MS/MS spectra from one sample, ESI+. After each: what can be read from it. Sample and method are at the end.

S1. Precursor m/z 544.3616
	(107.0881, 0.30)
	(121.1023, 0.13) = C9H13+
	(133.1031, 0.12)
	(134.0465, 0.32) = C4H8NO4+
	(145.1025, 0.32) = C11H13+
	(147.1185, 0.19) = C11H15+
	(149.1350, 0.13)
	(155.0859, 0.19) = C12H11+
	(157.1019, 0.89) = C12H13+
	(159.1182, 0.14) = C12H15+
	(161.0962, 0.17) = C11H13O+
	(173.0969, 1.00) = C12H13O+
	(174.1006, 0.16)
	(175.1123, 0.83) = C12H15O+
	(176.1148, 0.14)
	(187.1114, 0.45) = C13H15O+
	(189.1271, 0.17) = C13H17O+
	(191.1070, 0.20) = C12H15O2+
	(197.1320, 0.12)
	(215.1416, 0.13)
	(269.1887, 0.14)
	(377.3183, 0.23)
-> Tentative composition C32H50NO6+. Retention 6.7 min.

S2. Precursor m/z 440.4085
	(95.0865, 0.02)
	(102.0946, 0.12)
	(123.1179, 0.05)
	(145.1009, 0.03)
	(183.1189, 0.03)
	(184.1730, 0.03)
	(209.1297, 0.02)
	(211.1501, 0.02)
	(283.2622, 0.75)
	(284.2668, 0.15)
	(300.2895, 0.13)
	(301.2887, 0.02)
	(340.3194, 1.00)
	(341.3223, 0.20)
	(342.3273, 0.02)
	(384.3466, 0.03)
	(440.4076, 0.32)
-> The ion is C27H54NO3+. This scan alone may not settle the call. Retention 6.7 min.

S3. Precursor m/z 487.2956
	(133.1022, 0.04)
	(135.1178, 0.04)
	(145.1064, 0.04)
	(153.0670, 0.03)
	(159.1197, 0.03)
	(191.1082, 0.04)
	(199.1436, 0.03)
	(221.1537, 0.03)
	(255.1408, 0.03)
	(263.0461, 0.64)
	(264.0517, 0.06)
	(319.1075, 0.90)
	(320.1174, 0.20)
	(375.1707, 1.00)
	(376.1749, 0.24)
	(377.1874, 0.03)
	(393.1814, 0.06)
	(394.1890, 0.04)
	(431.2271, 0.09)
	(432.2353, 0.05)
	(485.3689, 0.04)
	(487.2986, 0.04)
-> The ion is C29H44O4P+. This scan alone may not settle the call. Retention 6.8 min.

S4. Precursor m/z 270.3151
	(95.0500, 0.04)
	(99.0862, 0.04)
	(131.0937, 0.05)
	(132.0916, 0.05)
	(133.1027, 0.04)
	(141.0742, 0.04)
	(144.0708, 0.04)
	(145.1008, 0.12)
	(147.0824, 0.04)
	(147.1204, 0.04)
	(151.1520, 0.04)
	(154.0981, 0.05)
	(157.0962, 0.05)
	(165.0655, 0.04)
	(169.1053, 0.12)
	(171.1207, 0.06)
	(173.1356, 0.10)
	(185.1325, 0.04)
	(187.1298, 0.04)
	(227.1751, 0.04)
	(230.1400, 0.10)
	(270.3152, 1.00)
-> Tentative composition C18H40N+. Retention 6.8 min.

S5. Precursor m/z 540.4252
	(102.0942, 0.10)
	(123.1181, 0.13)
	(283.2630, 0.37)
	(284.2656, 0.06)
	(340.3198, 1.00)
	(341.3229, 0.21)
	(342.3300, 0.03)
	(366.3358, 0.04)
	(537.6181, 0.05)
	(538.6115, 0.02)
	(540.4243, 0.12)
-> Tentative composition C31H58NO6+. This scan alone may not settle the call. Retention 6.8 min.

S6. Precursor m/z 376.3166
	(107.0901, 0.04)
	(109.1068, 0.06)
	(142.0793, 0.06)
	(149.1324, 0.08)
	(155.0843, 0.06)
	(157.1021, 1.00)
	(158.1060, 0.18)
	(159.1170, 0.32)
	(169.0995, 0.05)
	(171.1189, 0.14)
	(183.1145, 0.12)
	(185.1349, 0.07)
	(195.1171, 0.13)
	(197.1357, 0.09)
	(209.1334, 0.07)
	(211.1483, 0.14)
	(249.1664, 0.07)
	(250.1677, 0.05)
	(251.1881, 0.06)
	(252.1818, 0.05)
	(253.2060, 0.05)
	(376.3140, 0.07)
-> By mass alone: 159.1170 C12H15+, 157.1021 C12H13+. Retention 6.9 min.

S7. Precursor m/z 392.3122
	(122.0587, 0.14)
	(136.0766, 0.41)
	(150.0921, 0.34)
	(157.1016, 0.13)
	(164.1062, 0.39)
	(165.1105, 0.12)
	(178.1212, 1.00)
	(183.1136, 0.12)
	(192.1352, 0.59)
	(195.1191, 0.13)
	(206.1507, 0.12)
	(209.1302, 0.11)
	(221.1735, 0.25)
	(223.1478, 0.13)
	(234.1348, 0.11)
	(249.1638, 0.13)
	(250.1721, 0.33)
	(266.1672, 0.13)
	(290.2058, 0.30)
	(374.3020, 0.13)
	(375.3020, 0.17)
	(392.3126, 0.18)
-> By mass alone: 157.1016 C12H13+. Formula candidates: C19H42N3O5+ (score 0.39, explains 69%). Retention 7.0 min.

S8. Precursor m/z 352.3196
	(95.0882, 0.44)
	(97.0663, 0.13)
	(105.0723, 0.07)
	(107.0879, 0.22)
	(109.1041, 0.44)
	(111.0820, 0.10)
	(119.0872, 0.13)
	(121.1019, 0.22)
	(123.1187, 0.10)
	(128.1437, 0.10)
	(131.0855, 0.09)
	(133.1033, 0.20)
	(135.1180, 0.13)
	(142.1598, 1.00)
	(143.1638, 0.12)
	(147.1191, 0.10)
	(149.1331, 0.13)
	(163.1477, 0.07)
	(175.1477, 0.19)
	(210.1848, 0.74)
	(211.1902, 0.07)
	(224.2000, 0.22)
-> The ion is C22H42NO2+. This scan alone may not settle the call. Retention 7.0 min.

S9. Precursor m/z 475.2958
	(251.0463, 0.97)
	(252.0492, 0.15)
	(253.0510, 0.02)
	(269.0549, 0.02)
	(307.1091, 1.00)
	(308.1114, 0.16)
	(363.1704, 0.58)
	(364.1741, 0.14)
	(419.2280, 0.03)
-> C28H44O4P+; most likely C28H43O4P as [M+H]+. No structure assigned. Retention 7.0 min.

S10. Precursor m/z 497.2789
	(121.1024, 0.06) = C9H13+
	(135.1161, 0.09)
	(147.0540, 0.05)
	(149.0956, 0.06) = C8H11N3+•
	(154.1238, 0.05) = C9H16NO+
	(158.1063, 0.05)
	(163.0753, 0.06) = C10H11O2+
	(163.1491, 0.05) = C12H19+
	(175.1165, 0.06) = C9H19OS+
	(177.1613, 0.06) = C8H21N2O2+
	(189.0914, 0.05) = C12H13O2+
	(191.1055, 0.05) = C10H13N3O+•
	(202.0988, 0.05) = C11H12N3O+
	(241.1666, 0.07) = C11H21N4O2+
	(254.1695, 0.05) = C13H24N3S+
	(273.1763, 0.05) = C12H25N4OS+
	(309.1045, 0.07)
	(328.3405, 0.04)
	(357.3439, 0.05)
	(441.2127, 0.36)
	(442.2104, 0.13)
	(497.2797, 1.00) = C24H41N4O5S+ precursor
-> Tentative composition C24H41N4O5S+. This scan alone may not settle the call. Retention 7.0 min.
Chance of each structure for C24H40N4O5S [M+H]+: Cc1c(C)c(S(=O)(=O)NC(N)=NCCCC(N)C(=O)OC(C)(C)C)c(C)c2c1OC(C)(C)CC2: 0.24; Cc1c(C)c(S(=O)(=O)NC(N)=NCCCCNC(=O)OC(C)(C)C)c(C)c2c1OC(C)(C)CC2: 0.15; none of these: 0.61

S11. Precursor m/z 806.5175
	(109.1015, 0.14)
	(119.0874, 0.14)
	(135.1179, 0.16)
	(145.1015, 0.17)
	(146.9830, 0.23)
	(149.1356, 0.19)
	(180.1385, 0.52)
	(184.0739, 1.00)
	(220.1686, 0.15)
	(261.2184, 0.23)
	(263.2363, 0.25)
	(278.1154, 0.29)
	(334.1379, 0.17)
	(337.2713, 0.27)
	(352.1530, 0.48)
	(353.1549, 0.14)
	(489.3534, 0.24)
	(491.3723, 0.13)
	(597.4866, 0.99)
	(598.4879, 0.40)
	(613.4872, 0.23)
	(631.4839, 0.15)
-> By mass alone: 145.1015 C11H13+, 135.1179 C10H15+, 109.1015 C8H13+. Retention 7.2 min.

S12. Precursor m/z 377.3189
	(95.0894, 0.05)
	(107.0884, 0.07)
	(135.1172, 0.06) = C10H15+
	(142.0794, 0.09)
	(143.0865, 0.06) = C11H11+
	(149.1343, 0.10) = C11H17+
	(155.0861, 0.06) = C12H11+
	(157.1021, 1.00) = C12H13+
	(158.1044, 0.13)
	(159.1180, 0.57) = C12H15+
	(160.1185, 0.06)
	(171.1160, 0.13)
	(183.1164, 0.14)
	(195.1174, 0.06) = C15H15+ loss of C13H26
	(197.1314, 0.08)
	(211.1461, 0.05)
	(213.1620, 0.05)
	(237.1627, 0.10)
	(251.1793, 0.12) = C19H23+ loss of C9H18
	(252.1892, 0.14) = C19H24+•
	(253.1924, 0.09)
	(377.3193, 0.38) = C28H41+ precursor
-> Tentative composition C28H41+. Retention 7.2 min.

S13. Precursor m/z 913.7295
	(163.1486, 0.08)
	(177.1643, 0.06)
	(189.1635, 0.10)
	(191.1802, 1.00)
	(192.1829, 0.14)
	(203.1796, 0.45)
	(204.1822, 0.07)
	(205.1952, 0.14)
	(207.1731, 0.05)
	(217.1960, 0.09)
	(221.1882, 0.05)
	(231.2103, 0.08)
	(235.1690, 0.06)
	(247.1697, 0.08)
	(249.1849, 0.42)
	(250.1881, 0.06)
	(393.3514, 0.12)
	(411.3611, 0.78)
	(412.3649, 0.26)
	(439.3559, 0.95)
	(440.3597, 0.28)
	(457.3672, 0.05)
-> The ion is C60H97O6+. Retention 7.2 min.

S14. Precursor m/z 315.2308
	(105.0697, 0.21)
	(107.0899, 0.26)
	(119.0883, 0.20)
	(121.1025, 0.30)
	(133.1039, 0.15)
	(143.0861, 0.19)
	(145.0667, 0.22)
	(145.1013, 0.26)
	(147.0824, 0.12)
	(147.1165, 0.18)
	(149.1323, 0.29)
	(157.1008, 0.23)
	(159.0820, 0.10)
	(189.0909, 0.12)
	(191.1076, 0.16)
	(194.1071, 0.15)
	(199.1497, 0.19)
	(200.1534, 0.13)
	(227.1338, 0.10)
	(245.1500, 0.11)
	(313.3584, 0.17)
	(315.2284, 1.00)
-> By mass alone: 145.1013 C11H13+, 143.0861 C11H11+, 121.1025 C9H13+, 105.0697 C8H9+. Retention 7.3 min.

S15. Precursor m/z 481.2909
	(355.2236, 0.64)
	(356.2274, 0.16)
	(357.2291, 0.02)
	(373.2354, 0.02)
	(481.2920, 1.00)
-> Tentative composition C28H42NaO5+. This scan alone may not settle the call. Retention 7.3 min.

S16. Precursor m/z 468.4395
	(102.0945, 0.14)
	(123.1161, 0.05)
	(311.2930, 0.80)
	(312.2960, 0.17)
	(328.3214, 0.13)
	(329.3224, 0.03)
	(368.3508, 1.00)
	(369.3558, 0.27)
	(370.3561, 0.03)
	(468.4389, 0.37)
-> The ion is C29H58NO3+. This scan alone may not settle the call. Retention 7.3 min.

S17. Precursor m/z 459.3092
	(95.0888, 0.10)
	(107.0882, 0.15)
	(121.1030, 0.14)
	(133.1022, 0.07) = C10H13+
	(135.1179, 0.20) = C10H15+
	(145.1017, 0.07) = C11H13+
	(147.1181, 0.16) = C11H15+
	(149.1338, 1.00) = C11H17+
	(150.1378, 0.08)
	(163.1489, 0.17) = C12H19+
	(173.0958, 0.12)
	(185.1331, 0.09) = C14H17+
	(189.0901, 0.07)
	(191.1061, 0.41)
	(199.1481, 0.15) = C15H19+
	(219.2114, 0.32) = C16H27+
	(227.1409, 0.12)
	(231.1384, 0.14) = C15H19O2+
	(245.1534, 0.24) = C16H21O2+
	(315.2304, 0.62)
	(316.2351, 0.15)
	(457.3458, 0.09)
-> C28H43O5+; most likely C28H42O5 as [M+H]+. No structure assigned. Retention 7.3 min.
Chance of each structure for C28H42O5 [M+H]+: Chaxine B, CC(C)C(C)C=CC(C)C1CCC2C(=CC(=O)OC3(C)CCC(O)CC3=O)C(=O)CCC21C: 0.19; none of these: 0.81

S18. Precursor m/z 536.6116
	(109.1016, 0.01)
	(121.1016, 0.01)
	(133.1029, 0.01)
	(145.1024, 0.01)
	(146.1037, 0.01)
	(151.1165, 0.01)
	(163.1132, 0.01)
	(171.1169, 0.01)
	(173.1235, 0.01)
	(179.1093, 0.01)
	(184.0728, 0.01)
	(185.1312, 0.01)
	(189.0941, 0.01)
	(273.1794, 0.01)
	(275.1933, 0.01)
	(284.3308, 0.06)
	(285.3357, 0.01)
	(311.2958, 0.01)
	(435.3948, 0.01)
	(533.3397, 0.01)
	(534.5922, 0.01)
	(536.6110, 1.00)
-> By mass alone: 163.1132 C11H15O+, 145.1024 C11H13+, 133.1029 C10H13+, 121.1016 C9H13+, 109.1016 C8H13+. Formula candidates: C37H78N+ (score 0.20, explains 36%). Retention 7.4 min.

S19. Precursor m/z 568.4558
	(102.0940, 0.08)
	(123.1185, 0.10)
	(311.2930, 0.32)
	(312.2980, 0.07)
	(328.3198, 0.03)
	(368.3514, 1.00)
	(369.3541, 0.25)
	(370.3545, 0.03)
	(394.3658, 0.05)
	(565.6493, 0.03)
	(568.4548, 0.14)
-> Tentative composition C33H62NO6+. This scan alone may not settle the call. Retention 7.4 min.

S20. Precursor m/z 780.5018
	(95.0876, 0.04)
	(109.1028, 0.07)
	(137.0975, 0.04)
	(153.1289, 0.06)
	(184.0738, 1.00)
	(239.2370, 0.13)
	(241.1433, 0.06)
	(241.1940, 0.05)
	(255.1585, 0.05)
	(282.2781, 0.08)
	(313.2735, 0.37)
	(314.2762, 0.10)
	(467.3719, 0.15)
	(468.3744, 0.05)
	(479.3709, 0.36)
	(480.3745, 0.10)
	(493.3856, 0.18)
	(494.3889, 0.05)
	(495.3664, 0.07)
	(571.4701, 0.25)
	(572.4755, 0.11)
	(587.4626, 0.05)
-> By mass alone: 153.1289 C10H17O+, 109.1028 C8H13+. Retention 7.4 min.

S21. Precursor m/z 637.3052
	(147.1179, 0.18) = C11H15+
	(161.1340, 0.02)
	(189.1677, 0.04)
	(227.0448, 0.03)
	(239.0473, 0.09)
	(260.9937, 0.03)
	(295.1091, 0.04)
	(337.0241, 0.65)
	(338.0281, 0.09)
	(355.0314, 0.03)
	(393.0856, 0.62) = C15H23O8P2+
	(394.0901, 0.09)
	(449.1491, 0.02)
	(469.1179, 0.14) = C21H27O8P2+ loss of C12H24
	(470.1219, 0.04)
	(525.1806, 0.56) = C25H35O8P2+ loss of C8H16
	(526.1859, 0.13)
	(527.1846, 0.03)
	(581.2428, 1.00) = C29H43O8P2+ loss of C4H8
	(582.2460, 0.34)
	(583.2467, 0.09)
	(637.3063, 0.20) = C33H51O8P2+ precursor
-> Tentative composition C33H51O8P2+. Retention 7.6 min.
Chance of each structure for C33H50O8P2 [M+H]+: CC(C)(C)c1ccc(OP2(=O)OCC3(CO2)COP(=O)(Oc2ccc(C(C)(C)C)cc2C(C)(C)C)OC3)c(C(C)(C)C)c1: 0.47; none of these: 0.53

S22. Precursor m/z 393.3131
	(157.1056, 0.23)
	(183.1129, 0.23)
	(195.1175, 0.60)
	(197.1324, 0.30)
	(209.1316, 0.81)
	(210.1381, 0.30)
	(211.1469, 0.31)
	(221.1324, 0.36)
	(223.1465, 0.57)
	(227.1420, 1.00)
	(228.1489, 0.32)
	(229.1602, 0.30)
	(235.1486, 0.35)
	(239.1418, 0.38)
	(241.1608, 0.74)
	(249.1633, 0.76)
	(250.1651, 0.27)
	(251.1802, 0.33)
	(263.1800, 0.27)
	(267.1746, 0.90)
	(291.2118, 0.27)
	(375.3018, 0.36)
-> Tentative composition C28H41O+. This scan alone may not settle the call. Retention 7.6 min.

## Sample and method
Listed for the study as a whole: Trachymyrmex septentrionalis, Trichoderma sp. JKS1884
Acquired on: maXis
Sample: treatment: untreated (dry); time: day 4; extract: dichloromethane:methanol 2:1; material: fungus garden
Project: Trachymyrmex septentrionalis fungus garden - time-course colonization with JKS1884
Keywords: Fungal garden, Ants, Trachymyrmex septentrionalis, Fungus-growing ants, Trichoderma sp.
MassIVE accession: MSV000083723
